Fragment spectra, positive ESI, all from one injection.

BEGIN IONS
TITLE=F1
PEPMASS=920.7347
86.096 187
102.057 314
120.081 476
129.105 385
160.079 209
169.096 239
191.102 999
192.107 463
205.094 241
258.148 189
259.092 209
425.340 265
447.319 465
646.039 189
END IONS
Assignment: Fragments with one fitting formula: 120.081 C8H10N+, 86.096 C5H12N+. Commonly read as 120.081 (phenylalanine immonium), 86.096 (leucine or isoleucine immonium), though other structures fit. Eluted at 6.5 min.

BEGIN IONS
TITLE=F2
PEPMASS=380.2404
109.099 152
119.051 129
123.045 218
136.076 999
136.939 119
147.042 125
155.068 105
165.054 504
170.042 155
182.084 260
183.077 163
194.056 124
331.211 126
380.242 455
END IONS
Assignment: C19H35NNaO5+; most likely C19H35NO5 as [M+Na]+. No structure assigned. Class: Carboxylic acids and derivatives. Another ion of the same compound would help confirm this. Eluted at 6.5 min.
Fragment ions: 380.242 precursor; 170.042 C5H9NNaO4+; 165.054 C9H9O3+; 155.068 C6H12NaO3+; 147.042 C7H8NaO2+; 136.076 C8H10NO+

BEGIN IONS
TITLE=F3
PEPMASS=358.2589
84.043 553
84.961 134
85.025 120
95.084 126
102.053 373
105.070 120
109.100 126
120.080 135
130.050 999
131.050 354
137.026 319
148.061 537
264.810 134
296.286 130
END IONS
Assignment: C19H36NO5+; most likely C19H35NO5 as [M+H]+. No structure assigned. Eluted at 6.6 min.

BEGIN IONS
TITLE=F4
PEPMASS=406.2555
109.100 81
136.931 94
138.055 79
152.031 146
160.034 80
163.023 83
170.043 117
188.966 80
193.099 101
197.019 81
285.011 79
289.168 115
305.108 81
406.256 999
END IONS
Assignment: Ion formula probably C21H37NNaO5+. Another ion of the same compound would help confirm this. Eluted at 6.7 min.

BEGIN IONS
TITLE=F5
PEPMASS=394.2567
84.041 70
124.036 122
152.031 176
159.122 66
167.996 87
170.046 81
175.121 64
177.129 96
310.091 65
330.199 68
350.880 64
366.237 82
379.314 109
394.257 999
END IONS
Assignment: Composition C20H37NNaO5+; not identified further. Another ion of the same compound would help confirm this. Eluted at 6.8 min.

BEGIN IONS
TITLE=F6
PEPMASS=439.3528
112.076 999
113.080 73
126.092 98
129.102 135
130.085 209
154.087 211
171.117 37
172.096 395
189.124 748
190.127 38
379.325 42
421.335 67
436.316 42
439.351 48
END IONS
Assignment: C25H47N2O4+; most likely C25H46N2O4 as [M+H]+. No structure assigned. Eluted at 6.8 min.
Fragment ions: 439.351 precursor; 189.124 C8H17N2O3+; 172.096 C8H14NO3+; 154.087 C8H12NO2+; 129.102 C6H13N2O+; 126.092 C7H12NO+; 112.076 C6H10NO+

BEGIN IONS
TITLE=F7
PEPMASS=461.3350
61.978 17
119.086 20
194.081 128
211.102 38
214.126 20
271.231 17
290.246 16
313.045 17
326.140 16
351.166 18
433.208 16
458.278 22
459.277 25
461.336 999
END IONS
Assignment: Composition C25H46N2NaO4+; not identified further. Another ion of the same compound would help confirm this. Eluted at 6.8 min.

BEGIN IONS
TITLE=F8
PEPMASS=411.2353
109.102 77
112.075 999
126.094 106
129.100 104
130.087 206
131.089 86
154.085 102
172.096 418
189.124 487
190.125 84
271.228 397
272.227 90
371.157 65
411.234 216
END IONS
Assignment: Fragments with one fitting formula: 130.087 C6H12NO2+, 109.102 C8H13+. Eluted at 6.9 min.

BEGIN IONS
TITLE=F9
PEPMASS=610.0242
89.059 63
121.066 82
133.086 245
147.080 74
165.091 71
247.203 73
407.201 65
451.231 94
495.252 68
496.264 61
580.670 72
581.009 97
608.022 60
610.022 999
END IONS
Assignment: Fragments with one fitting formula: 133.086 C6H13O3+, 89.059 C4H9O2+. Commonly read as 133.086 (polyethylene glycol unit), 89.059 (polyethylene glycol unit), though other structures fit. Eluted at 6.9 min.

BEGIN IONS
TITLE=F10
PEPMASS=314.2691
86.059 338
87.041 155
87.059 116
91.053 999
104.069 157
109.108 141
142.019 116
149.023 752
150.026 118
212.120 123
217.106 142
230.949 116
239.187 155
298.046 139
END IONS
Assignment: Ion formula probably C18H36NO3+. Eluted at 6.9 min.

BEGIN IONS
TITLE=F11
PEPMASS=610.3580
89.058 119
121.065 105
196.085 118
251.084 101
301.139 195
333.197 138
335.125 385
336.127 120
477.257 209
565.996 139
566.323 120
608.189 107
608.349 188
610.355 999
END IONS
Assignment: Fragments with one fitting formula: 121.065 C8H9O+. Eluted at 6.9 min.

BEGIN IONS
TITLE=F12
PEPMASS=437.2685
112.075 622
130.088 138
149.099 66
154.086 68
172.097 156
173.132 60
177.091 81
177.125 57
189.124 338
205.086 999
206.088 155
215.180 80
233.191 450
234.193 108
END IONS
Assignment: Ion formula probably C28H37O4+. A better scan would help confirm this. Much of the strong signal is not assigned to this ion. Eluted at 7.0 min.

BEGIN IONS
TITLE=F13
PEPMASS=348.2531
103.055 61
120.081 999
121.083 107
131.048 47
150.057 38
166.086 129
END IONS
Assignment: Composition C21H34NO3+; not identified further. A better scan would help confirm this. Eluted at 7.1 min.
Fragment ions: 166.086 C9H12NO2+; 120.081 C8H10N+; 103.055 C8H7+

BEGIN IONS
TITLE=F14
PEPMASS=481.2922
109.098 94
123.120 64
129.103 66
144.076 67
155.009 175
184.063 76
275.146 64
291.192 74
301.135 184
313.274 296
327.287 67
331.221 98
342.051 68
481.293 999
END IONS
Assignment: Fragments with one fitting formula: 144.076 C5H10N3O2+, 129.103 C6H13N2O+. Eluted at 7.1 min.

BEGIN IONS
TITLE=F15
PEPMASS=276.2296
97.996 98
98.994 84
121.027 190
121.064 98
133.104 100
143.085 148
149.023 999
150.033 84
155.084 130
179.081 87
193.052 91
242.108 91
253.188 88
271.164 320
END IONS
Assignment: No confident match or formula. Eluted at 7.3 min.

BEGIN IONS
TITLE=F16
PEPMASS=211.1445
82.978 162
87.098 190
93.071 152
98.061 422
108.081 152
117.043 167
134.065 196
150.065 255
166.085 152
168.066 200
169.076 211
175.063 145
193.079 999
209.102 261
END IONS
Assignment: Ion formula probably C11H19N2O2+. Much of the strong signal is not assigned to this ion. Eluted at 7.5 min.

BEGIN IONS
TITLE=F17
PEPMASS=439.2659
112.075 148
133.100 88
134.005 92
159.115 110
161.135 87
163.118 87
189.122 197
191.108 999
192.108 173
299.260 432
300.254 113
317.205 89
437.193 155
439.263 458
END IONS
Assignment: No confident match or formula. Eluted at 7.5 min.

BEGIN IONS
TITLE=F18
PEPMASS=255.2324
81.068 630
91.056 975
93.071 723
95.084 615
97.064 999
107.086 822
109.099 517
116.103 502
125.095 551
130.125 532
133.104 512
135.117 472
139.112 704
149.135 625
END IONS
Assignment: Ion formula probably C16H31O2+. Much of the strong signal is not assigned to this ion. Eluted at 7.8 min.

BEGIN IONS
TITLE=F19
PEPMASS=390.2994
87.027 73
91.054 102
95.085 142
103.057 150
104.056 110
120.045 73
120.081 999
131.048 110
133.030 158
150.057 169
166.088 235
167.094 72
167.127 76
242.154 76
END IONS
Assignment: C24H40NO3+; most likely C24H39NO3 as [M+H]+. No structure assigned. Eluted at 8.0 min.
Candidates for C24H39NO3 [M+H]+, with the chance of each: Phe-C15:0, CCCCCCCCCCCCCCC(=O)NC(Cc1ccccc1)C(=O)O: 18%; methyl 3-phenyl-2-(tetradecanoylamino)propanoate, CCCCCCCCCCCCCC(=O)NC(Cc1ccccc1)C(=O)OC: 4%; none of these: 78%
Fragment ions: 131.048 C9H7O+; 120.081 C8H10N+; 95.085 C7H11+; 91.054 C7H7+

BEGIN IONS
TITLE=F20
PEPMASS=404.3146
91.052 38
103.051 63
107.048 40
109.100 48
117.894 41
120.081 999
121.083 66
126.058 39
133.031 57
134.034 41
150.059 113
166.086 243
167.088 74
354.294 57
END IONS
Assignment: [M+H]+ of C25H41NO3; a weak lead is Phe-C16:0, CCCCCCCCCCCCCCCC(=O)NC(Cc1ccccc1)C(=O)O or something close to it. Class: Carboxylic acids and derivatives. Eluted at 8.3 min.
Candidates for C25H41NO3 [M+H]+, with the chance of each: Phe-C16:0, CCCCCCCCCCCCCCCC(=O)NC(Cc1ccccc1)C(=O)O: 52%; none of these: 48%
Fragment ions: 166.086 C9H12NO2+; 120.081 C8H10N+

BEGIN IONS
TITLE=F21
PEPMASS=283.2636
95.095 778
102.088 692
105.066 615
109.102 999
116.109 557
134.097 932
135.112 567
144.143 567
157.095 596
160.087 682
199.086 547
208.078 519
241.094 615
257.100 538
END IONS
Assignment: Ion formula probably C18H35O2+. Much of the strong signal is not assigned to this ion. Eluted at 8.6 min.

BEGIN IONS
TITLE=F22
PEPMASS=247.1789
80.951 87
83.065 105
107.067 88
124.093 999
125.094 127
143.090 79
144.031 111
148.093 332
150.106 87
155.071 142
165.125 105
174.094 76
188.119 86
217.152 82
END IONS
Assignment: The ion at 124.093 would be the monomer if this is a proton-bound dimer. Eluted at 9.3 min.

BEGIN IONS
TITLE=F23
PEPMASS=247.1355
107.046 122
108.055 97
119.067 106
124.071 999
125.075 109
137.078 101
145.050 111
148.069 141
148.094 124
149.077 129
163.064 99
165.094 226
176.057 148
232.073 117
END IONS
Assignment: The ion at 124.071 would be the monomer if this is a proton-bound dimer. Eluted at 11.1 min.

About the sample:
The study covers: Staphylococcus aureus, Staphylococcus haemolyticus, Acinetobacter pittii, Pantoea conspicua
Acquired on: maXis
Material: bacterial isolate extract
Extract: 50% methanol
Method: C18 reversed phase, positive mode, maXis Impact
Data set: Metabolome vs Metagenome Project
